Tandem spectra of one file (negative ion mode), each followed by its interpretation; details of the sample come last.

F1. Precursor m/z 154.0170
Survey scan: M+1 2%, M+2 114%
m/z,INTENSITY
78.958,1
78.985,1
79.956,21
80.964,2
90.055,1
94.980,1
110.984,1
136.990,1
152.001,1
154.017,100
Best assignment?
Reads as inorganic or metal-containing ion. It comes off at 10.8 min. CE 35.

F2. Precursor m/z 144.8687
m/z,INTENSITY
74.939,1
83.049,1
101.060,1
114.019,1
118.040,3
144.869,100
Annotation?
No confident formula. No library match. It comes off at 10.8 min. CE 35.

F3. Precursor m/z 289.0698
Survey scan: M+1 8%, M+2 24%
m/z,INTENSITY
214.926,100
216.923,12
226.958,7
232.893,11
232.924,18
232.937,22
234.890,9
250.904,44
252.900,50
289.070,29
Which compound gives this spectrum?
Reads as inorganic or metal-containing ion. It comes off at 10.8 min. CE 35.

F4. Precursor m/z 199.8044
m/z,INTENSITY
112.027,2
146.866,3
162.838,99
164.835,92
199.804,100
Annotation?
Reads as inorganic or metal-containing ion. It comes off at 10.8 min. CE 35.

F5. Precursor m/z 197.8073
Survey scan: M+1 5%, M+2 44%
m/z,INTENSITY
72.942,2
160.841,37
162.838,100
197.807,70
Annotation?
Reads as inorganic or metal-containing ion. This scan alone may not settle the call. It comes off at 10.8 min. CE 35.

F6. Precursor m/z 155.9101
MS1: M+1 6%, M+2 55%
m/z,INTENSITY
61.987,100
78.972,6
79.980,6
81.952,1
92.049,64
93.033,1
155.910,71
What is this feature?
Reads as inorganic or metal-containing ion. It comes off at 10.9 min. CE 35.

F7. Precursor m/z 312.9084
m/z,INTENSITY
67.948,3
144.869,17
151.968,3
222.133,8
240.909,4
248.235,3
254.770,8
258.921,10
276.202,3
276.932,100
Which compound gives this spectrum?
Reads as inorganic or metal-containing ion. It comes off at 10.9 min. CE 35.

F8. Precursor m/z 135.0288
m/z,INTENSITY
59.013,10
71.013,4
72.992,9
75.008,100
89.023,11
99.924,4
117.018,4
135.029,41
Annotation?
Neutral losses: C2H4O2 to 75.008. By mass alone: 89.023 C3H5O3-, 75.008 C2H3O3-, 72.992 C2HO3-, 59.013 C2H3O2-. No confident formula. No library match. The spectrum may be mixed. It comes off at 10.9 min. CE 35.

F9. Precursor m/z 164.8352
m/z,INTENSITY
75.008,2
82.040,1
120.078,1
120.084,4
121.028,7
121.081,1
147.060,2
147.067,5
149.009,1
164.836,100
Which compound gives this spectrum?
No confident formula. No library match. It comes off at 10.9 min. CE 35.

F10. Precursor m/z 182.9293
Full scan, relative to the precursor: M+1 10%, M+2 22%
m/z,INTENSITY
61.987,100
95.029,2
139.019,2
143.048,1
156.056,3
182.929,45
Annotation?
Reads as inorganic or metal-containing ion. It comes off at 10.9 min. CE 35.

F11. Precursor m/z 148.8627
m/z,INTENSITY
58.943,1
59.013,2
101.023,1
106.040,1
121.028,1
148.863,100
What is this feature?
No confident formula. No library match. It comes off at 10.9 min. CE 35.

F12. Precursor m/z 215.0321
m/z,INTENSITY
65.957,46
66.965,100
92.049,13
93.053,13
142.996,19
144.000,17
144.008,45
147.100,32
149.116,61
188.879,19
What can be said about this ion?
Best ion formula, uncertain: C5H12O7P-. The call may need more than this one scan. It comes off at 10.9 min. CE 35.

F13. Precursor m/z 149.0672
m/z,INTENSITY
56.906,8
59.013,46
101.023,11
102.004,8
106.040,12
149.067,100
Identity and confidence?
No confident formula. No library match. The spectrum may be mixed. It comes off at 10.9 min. CE 35.

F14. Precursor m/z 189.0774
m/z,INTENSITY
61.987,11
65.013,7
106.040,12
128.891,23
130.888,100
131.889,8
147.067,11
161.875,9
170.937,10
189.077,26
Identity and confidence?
Neutral losses: C2H2O to 147.067. By mass alone: 106.040 C5H4N3-. No confident formula. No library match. It comes off at 10.9 min. CE 35.

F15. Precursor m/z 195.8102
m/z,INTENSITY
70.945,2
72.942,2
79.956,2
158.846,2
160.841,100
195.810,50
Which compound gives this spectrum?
Reads as inorganic or metal-containing ion. This scan alone may not settle the call. It comes off at 10.9 min. CE 35.

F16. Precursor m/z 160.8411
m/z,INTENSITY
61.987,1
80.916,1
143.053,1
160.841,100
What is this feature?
Reads as inorganic or metal-containing ion. This scan alone may not settle the call. It comes off at 11.0 min. CE 35.

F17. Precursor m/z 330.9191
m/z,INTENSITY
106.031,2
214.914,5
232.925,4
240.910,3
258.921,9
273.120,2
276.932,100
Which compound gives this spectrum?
Reads as inorganic or metal-containing ion. It comes off at 11.0 min. CE 35.

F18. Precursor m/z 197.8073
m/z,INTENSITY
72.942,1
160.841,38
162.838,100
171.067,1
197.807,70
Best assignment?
Reads as inorganic or metal-containing ion. This scan alone may not settle the call. It comes off at 11.0 min. CE 35.

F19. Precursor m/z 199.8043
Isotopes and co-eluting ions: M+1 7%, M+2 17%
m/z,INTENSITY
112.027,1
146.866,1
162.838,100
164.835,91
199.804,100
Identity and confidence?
Reads as inorganic or metal-containing ion. It comes off at 11.0 min. CE 35.

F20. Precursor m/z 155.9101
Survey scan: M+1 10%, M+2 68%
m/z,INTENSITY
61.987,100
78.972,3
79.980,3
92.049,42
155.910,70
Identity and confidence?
Reads as inorganic or metal-containing ion. It comes off at 11.1 min. CE 35.

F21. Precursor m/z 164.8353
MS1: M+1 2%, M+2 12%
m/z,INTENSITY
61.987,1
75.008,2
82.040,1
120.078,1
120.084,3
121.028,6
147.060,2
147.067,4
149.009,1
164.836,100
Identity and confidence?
No confident formula. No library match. It comes off at 11.1 min. CE 35.

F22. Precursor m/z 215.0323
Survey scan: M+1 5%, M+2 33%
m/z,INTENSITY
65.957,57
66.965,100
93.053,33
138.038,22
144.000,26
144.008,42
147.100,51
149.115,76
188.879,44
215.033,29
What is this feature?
Best ion formula, uncertain: C6H12ClO6-. Another ion of the same compound would help confirm this. It comes off at 11.1 min. CE 35.

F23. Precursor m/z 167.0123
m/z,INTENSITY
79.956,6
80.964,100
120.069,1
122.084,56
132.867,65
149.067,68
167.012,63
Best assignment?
Reads as inorganic or metal-containing ion. The spectrum may be mixed. It comes off at 11.1 min. CE 35.

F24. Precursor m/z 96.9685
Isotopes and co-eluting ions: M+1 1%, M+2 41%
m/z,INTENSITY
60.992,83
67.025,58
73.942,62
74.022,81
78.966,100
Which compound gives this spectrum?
Reads as inorganic or metal-containing ion. This scan alone may not settle the call. It comes off at 11.2 min. CE 35.

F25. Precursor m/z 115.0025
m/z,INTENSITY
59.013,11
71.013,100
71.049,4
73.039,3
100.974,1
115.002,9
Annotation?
Neutral losses: CO2 to 71.013. By mass alone: 71.013 C3H3O2-, 59.013 C2H3O2-. No confident formula. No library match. It comes off at 11.3 min. CE 35.

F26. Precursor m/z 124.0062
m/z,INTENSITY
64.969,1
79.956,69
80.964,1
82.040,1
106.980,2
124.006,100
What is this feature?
Reads as inorganic or metal-containing ion. It comes off at 11.3 min. CE 35.

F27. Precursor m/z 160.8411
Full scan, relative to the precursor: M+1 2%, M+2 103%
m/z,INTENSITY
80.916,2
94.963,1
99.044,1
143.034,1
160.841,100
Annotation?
Reads as inorganic or metal-containing ion. This scan alone may not settle the call. It comes off at 11.3 min. CE 35.

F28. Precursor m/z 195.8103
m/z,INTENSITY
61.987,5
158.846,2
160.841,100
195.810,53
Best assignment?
Reads as inorganic or metal-containing ion. This scan alone may not settle the call. It comes off at 11.3 min. CE 35.

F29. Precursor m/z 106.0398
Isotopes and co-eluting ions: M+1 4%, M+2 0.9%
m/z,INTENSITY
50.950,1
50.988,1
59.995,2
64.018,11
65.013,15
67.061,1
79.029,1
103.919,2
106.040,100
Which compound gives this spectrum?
By mass alone: 79.029 C4H3N2-, 64.018 C4H2N-. No confident formula. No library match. It comes off at 11.4 min. CE 35.

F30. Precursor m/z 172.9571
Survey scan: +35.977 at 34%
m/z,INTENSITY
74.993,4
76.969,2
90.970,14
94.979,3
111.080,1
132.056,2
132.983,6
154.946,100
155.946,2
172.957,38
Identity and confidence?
Reads as inorganic or metal-containing ion. This scan alone may not settle the call. It comes off at 11.4 min. CE 35.

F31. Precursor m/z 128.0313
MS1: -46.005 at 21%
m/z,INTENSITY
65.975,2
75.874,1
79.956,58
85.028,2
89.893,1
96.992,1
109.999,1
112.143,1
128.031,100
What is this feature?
Reads as inorganic or metal-containing ion. It comes off at 11.4 min. CE 35.

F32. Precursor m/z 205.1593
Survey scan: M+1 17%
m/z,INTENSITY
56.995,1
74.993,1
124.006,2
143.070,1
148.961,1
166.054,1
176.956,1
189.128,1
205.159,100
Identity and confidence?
Best ion formula, uncertain: C14H21O-. This scan alone may not settle the call. It comes off at 11.4 min. CE 35.

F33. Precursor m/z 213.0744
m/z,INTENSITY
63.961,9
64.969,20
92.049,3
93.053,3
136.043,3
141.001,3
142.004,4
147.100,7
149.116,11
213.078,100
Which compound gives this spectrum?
By mass alone: 92.049 C6H6N-. No confident formula. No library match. The spectrum may be mixed. It comes off at 11.4 min. CE 35.

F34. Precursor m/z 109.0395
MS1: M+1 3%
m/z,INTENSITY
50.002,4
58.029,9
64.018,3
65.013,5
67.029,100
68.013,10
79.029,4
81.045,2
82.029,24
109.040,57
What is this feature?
Neutral losses: HCN to 82.029, C2H2O to 67.029. By mass alone: 82.029 C4H4NO-, 68.013 C3H2NO-, 67.029 C3H3N2-. No confident formula. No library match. It comes off at 11.5 min. CE 35.

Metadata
Instrument: Q Exactive
Preparation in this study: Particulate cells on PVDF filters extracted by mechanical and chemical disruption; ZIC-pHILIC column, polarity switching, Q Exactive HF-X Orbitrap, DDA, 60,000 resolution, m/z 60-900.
Method: HILIC negative mode DDA
Treatment: 13C7,15N-labelled homarine
Material: marine particulate matter on filter
Latitude and longitude as deposited: 48.15 N, 123.01 W
Dose: 90 nM
Setting: Puget Sound seawater, 8 m depth, summer
Time: 12 hours
Dataset: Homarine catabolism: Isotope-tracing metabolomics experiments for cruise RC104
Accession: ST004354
